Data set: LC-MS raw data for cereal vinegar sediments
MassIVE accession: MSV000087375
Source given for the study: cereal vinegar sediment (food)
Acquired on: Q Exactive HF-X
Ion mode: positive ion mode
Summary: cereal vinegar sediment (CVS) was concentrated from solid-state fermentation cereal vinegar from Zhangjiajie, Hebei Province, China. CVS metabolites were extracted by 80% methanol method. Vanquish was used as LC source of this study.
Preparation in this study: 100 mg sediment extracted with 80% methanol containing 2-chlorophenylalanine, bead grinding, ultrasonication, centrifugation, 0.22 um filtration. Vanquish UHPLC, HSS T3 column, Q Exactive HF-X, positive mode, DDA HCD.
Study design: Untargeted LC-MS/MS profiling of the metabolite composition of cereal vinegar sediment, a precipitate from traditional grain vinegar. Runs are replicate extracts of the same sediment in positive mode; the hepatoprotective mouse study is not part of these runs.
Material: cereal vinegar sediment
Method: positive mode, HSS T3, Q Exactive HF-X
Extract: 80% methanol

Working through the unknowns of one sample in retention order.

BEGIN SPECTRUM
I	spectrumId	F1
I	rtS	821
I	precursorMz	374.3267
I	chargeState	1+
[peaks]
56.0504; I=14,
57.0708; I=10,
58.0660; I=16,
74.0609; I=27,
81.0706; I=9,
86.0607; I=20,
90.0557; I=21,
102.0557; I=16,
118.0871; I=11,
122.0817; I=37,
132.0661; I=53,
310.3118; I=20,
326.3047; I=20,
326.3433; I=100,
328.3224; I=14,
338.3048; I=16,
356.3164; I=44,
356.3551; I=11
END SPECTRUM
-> C21H44NO4+; most likely C21H43NO4 as [M+H]+. No structure assigned. (p = 0.94).
Fragment ions: m/z 56.0504 C3H6N+; m/z 57.0708 C4H9+; m/z 58.0660 C3H8N+; m/z 74.0609 C3H8NO+; m/z 81.0706 C6H9+; m/z 86.0607 C4H8NO+; m/z 90.0557 C3H8NO2+; m/z 102.0557 C4H8NO2+; m/z 118.0871 C5H12NO2+; m/z 122.0817 C4H12NO3+; m/z 132.0661 C5H10NO3+; m/z 310.3118 C20H40NO+ (CH2O2 + H2O lost); m/z 328.3224 C20H42NO2+ (CH2O2 lost); m/z 356.3164 C21H42NO3+ (H2O lost)

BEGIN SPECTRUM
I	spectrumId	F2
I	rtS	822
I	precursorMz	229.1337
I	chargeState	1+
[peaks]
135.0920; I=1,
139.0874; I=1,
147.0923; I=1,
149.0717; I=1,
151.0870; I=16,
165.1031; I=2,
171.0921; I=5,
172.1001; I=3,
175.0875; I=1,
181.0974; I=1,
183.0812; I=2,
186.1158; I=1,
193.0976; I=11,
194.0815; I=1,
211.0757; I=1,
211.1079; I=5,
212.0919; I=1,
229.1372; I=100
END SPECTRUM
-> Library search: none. No formula scored well. Losses from the precursor: C6H6 to 151.0870. Fragments with one fitting formula: 171.0921 C11H11N2+, 165.1031 C9H13N2O+, 151.0870 C8H11N2O+, 147.0923 C9H11N2+, 139.0874 C7H11N2O+, 135.0920 C8H11N2+.

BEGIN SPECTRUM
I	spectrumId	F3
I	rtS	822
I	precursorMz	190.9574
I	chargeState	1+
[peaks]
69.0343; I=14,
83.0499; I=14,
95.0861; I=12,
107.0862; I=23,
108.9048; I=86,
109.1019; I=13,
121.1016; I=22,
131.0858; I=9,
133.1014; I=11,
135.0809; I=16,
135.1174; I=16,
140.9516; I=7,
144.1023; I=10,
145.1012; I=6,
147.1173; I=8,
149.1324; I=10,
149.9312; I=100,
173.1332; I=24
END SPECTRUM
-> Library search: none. No formula scored well.
